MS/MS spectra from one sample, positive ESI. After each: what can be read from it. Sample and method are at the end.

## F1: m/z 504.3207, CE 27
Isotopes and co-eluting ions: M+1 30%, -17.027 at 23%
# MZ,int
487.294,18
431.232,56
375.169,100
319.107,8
Likely formula C29H43O4P ([M+NH4]+, ion C29H47NO4P+). RT 269 s.
Peaks: 319.107 C17H20O4P+ | 375.169 C21H28O4P+ | 431.232 C25H36O4P+ | 487.294 C29H44O4P+
Possible structures for C29H43O4P [M+NH4]+ (probability): CC(C)(C)c1cc2c(c(C(C)(C)C)c1)OP(=O)(O)Oc1c(cc(C(C)(C)C)cc1C(C)(C)C)C2, p=0.37 | something else, p=0.63

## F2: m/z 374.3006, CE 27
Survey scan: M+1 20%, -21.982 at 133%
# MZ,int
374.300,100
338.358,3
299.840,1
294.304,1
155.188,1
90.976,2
Ion formula C22H41NNaO2+; adduct and structure open. Another ion of the same compound would help confirm this. RT 269 s.

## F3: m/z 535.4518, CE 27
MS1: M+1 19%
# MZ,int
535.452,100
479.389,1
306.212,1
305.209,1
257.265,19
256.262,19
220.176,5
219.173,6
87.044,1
Tentative composition C33H60NO4+. Class: Fatty Acyls. The selected precursor is its M+1 isotope peak. RT 270 s.

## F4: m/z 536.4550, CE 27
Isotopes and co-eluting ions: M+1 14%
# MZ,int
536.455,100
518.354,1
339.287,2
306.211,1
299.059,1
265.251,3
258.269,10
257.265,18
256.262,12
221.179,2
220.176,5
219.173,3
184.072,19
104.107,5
By mass alone: 104.107 C5H14NO+. RT 271 s.

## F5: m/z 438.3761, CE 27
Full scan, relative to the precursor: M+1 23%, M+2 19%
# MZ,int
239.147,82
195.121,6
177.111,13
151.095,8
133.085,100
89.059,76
Likely formula C23H48O6 ([M+NH4]+, ion C23H52NO6+). Class: Organooxygen compounds. RT 271 s.
Peaks: 151.095 C6H15O4+ | 195.121 C8H19O5+ | 239.147 C10H23O6+
Possible structures for C23H48O6 [M+NH4]+ (probability): 2-[2-[2-[2-(2-tridecoxyethoxy)ethoxy]ethoxy]ethoxy]ethanol, CCCCCCCCCCCCCOCCOCCOCCOCCOCCO, p=0.20 | CCCCCCCCCCCC(C)OCCOCCOCCOCCOCCO (in silico), p=0.11 | something else, p=0.69

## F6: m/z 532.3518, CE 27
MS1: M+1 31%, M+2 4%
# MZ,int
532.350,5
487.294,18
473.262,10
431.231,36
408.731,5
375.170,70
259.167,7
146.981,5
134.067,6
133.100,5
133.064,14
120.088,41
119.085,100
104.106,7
Tentative composition C31H48NO6+. The selected precursor is its M+2 isotope peak. RT 271 s.

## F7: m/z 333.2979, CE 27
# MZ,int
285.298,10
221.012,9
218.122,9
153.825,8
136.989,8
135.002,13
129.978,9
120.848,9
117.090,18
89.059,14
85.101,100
Ion formula C19H41O4+; adduct and structure open. Class: Organooxygen compounds. This scan alone may not settle the call. The spectrum may be mixed. RT 271 s.
Peaks: 85.101 C6H13+ | 117.090 C6H13O2+
Possible structures for C19H40O4 [M+H]+ (probability): 2-[2-(2-tridecoxyethoxy)ethoxy]ethanol, CCCCCCCCCCCCCOCCOCCOCCO, p=0.31 | something else, p=0.69

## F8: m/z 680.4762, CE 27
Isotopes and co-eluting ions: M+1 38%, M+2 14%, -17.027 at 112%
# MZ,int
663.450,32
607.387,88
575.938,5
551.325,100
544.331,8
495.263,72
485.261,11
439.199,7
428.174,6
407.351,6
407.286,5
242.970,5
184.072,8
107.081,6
[M+NH4]+ of C42H63O4P; probably Tris(2,4-di-tert-butylphenyl)phosphate, CC(C)(C)c1ccc(OP(=O)(Oc2ccc(C(C)(C)C)cc2C(C)(C)C)Oc2ccc(C(C)(C)C)cc2C(C)(C)C)c(C(C)(C)C)c1 or a near isomer. Class: Organic phosphoric acids and derivatives. RT 271 s.
Peaks: 184.072 C5H15NO4P+ | 439.199 C26H32O4P+ | 495.263 C30H40O4P+ | 551.325 C34H48O4P+ | 607.387 C38H56O4P+ | 663.450 C42H64O4P+
Possible structures for C42H63O4P [M+NH4]+ (probability): Tris(2,4-di-tert-butylphenyl)phosphate, CC(C)(C)c1ccc(OP(=O)(Oc2ccc(C(C)(C)C)cc2C(C)(C)C)Oc2ccc(C(C)(C)C)cc2C(C)(C)C)c(C(C)(C)C)c1, p=0.34 | tris(3,5-ditert-butylphenyl) phosphate, CC(C)(C)c1cc(OP(=O)(Oc2cc(C(C)(C)C)cc(C(C)(C)C)c2)Oc2cc(C(C)(C)C)cc(C(C)(C)C)c2)cc(C(C)(C)C)c1, p=0.04 | something else, p=0.62

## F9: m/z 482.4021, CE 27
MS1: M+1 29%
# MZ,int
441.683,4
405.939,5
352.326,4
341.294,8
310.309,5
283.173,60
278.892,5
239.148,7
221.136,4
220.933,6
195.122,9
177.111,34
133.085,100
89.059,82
Likely formula C25H52O7 ([M+NH4]+, ion C25H56NO7+). RT 271 s.
Peaks: 195.122 C8H19O5+ | 239.148 C10H23O6+ | 283.173 C12H27O7+
Possible structures for C25H52O7 [M+NH4]+ (probability): CCCCCCCCCCCCCOCCOCCOCCOCCOCCOCCO, p=0.13 | CCCCCCCCCCCC(C)OCCOCCOCCOCCOCCOCCO (in silico), p=0.07 | something else, p=0.80

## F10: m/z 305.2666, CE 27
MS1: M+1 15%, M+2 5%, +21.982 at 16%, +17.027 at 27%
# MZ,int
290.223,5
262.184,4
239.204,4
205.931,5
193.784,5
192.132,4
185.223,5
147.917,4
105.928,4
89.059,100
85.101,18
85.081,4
By mass alone: 89.059 C4H9O2+, 85.101 C6H13+. Formula candidates: C17H37O4+ (52% of fragment height). RT 272 s.

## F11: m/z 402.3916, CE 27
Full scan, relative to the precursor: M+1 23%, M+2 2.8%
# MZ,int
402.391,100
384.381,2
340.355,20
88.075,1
Tentatively 2-[2-(2-hydroxyethoxy)ethyl-octadecylamino]ethanol, CCCCCCCCCCCCCCCCCCN(CCO)CCOCCO or a related isomer (C24H51NO3, [M+H]+). Class: Organonitrogen compounds. RT 273 s.
Peaks: 340.355 C22H46NO+ | 384.381 C24H50NO2+ | 402.391 C24H52NO3+ (precursor)
Possible structures for C24H51NO3 [M+H]+ (probability): 2-[2-(2-hydroxyethoxy)ethyl-octadecylamino]ethanol, CCCCCCCCCCCCCCCCCCN(CCO)CCOCCO, p=0.68 | something else, p=0.32

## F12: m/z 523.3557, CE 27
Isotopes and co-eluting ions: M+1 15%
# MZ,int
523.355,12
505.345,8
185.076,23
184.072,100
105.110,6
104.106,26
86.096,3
Ion formula C26H53NO7P+; adduct and structure open. Class: Glycerophospholipids. The selected precursor is its M+1 isotope peak. RT 273 s.

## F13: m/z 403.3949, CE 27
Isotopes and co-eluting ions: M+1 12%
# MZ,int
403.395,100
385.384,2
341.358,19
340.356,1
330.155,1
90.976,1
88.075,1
Tentative composition C24H52NO3+. The selected precursor is its M+1 isotope peak. RT 273 s.

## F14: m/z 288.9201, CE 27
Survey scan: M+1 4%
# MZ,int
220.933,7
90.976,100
Likely inorganic or metal-containing ion. RT 273 s.

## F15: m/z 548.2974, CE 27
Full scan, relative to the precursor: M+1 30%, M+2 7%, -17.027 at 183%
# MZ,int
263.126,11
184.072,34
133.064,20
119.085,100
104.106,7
Tentative composition C24H48NNaO9P+. Another ion of the same compound would help confirm this. RT 274 s.
Peaks: 104.106 C5H14NO+ | 119.085 C9H11+ | 133.064 C9H9O+

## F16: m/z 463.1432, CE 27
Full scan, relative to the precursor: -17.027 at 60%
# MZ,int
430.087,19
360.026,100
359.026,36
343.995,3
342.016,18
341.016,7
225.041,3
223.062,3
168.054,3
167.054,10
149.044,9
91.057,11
Likely siloxane background ion. This scan alone may not settle the call. RT 274 s.

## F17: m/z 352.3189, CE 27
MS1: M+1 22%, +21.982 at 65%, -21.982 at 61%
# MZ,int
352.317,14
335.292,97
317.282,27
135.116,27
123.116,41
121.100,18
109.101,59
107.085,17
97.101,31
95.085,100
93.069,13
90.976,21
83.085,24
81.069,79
A weak lead: FA 22:3, C22H38O2, [M+NH4]+. RT 275 s.
Peaks: 81.069 C6H9+ | 83.085 C6H11+ | 93.069 C7H9+ | 95.085 C7H11+ | 97.101 C7H13+ | 107.085 C8H11+ | 109.101 C8H13+ | 121.100 C9H13+ | 123.116 C9H15+ | 135.116 C10H15+ | 317.282 C22H37O+ | 335.292 C22H39O2+ | 352.317 C22H42NO2+ (precursor)

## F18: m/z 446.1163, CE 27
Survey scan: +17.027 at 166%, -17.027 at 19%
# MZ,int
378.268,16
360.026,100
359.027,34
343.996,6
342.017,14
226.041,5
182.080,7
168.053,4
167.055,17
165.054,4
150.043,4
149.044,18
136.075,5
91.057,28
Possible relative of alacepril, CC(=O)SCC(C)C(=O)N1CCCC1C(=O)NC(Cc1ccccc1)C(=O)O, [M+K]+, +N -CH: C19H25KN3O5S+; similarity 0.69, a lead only. RT 275 s.

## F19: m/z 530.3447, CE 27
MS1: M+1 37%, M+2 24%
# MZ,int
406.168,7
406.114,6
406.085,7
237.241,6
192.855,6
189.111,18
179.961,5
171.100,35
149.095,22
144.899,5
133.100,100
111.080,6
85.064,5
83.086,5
Likely formula C31H44O6 ([M+NH4]+, ion C31H48NO6+). Class: Benzene and substituted derivatives. RT 275 s.
Peaks: 83.086 C6H11+ | 85.064 C5H9O+ | 111.080 C7H11O+ | 133.100 C10H13+ | 149.095 C10H13O+ | 171.100 C9H15O3+ | 189.111 C9H17O4+

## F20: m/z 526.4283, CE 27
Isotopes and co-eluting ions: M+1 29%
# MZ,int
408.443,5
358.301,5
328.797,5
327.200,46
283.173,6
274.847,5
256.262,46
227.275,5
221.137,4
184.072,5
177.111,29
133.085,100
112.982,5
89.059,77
Tentative composition C27H60NO8+. Class: Organooxygen compounds. RT 275 s.
Peaks: 256.262 C16H34NO+ | 283.173 C12H27O7+ | 327.200 C14H31O8+

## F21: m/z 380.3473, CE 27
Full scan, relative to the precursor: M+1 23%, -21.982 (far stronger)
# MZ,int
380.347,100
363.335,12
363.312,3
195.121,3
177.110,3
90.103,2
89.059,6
Ion formula C22H47NNaO2+; adduct and structure open. Another ion of the same compound would help confirm this. RT 276 s.

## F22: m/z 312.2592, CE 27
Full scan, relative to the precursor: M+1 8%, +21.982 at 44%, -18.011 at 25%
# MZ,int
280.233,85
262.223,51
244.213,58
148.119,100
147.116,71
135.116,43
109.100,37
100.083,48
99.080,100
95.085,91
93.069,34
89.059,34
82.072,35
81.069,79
Ion formula C19H35O3+; adduct and structure open. The selected precursor is its M+1 isotope peak. RT 277 s.

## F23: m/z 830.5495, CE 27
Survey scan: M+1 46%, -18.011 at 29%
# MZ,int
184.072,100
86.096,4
Tentatively CCCCCCCCCCCCCCCC(=O)OCC(COP(=O)([O-])OCC[N+](C)(C)C)OC(=O)CCCC=CCC1C(O)CC(O)OC1C=CC(O)CCCCC or a related isomer (C44H82NO12P, [M+H-H2O]+). RT 277 s.
Peaks: 184.072 C5H15NO4P+

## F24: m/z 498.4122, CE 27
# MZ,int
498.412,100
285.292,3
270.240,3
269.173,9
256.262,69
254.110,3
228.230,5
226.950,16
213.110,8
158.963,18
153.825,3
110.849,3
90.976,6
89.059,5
By mass alone: 89.059 C4H9O2+. Formula candidates: C29H56NO5+ (50% of fragment height). The spectrum may be mixed. RT 277 s.

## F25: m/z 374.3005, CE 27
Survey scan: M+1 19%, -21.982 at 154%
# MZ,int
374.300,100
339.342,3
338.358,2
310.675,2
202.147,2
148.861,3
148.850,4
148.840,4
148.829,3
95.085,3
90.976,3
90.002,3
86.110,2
Ion formula C22H41NNaO2+; adduct and structure open. Another ion of the same compound would help confirm this. RT 277 s.

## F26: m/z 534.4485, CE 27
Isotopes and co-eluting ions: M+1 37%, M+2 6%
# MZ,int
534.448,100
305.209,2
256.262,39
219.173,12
Tentative composition C33H60NO4+. Class: Fatty Acyls. RT 278 s.
Peaks: 219.173 C15H23O+ | 256.262 C16H34NO+ | 305.209 C19H29O3+ | 534.448 C33H60NO4+ (precursor)
Possible structures for C33H59NO4 [M+H]+ (probability): CCCCCCCCCCCCN(CCO)CCOC(=O)CCc1cc(C(C)(C)C)c(O)c(C(C)(C)C)c1 (in silico), p=0.10 | something else, p=0.90

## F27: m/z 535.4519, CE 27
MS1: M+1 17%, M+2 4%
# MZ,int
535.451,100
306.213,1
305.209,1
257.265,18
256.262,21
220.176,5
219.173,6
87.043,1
Tentative composition C33H60NO4+. Class: Fatty Acyls. The selected precursor is its M+1 isotope peak. RT 278 s.

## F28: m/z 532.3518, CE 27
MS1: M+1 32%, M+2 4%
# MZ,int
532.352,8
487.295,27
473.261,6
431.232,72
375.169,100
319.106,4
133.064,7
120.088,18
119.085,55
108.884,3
Tentative composition C31H48NO6+. The selected precursor is its M+2 isotope peak. RT 278 s.

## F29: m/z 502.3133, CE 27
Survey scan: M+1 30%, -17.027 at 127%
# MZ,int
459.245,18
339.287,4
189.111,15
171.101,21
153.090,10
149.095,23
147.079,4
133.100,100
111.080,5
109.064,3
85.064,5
Likely CCCc1ccc(C2OC(C(O)CO)C3OC(c4ccc(CCC)cc4)OC(CCC)C3O2)cc1 (C29H40O6, [M+NH4]+). RT 278 s.
Peaks: 85.064 C5H9O+ | 111.080 C7H11O+ | 133.100 C10H13+ | 149.095 C10H13O+ | 153.090 C9H13O2+ | 171.101 C9H15O3+ | 189.111 C9H17O4+
Possible structures for C29H40O6 [M+NH4]+ (probability): CCCc1ccc(C2OC(C(O)CO)C3OC(c4ccc(CCC)cc4)OC(CCC)C3O2)cc1, p=0.88 | something else, p=0.12

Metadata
Source: Helicoverpa armigera
MS platform: Thermo Fusion Tribrid Orbitrap
Study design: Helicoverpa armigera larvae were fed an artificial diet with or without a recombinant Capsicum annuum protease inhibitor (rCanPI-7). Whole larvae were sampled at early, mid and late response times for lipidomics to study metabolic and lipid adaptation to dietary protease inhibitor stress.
Run details: medium: artificial diet; method: positive mode; treatment: artificial diet (control); material: whole larvae; time: mid response (12-24 h)
Dataset: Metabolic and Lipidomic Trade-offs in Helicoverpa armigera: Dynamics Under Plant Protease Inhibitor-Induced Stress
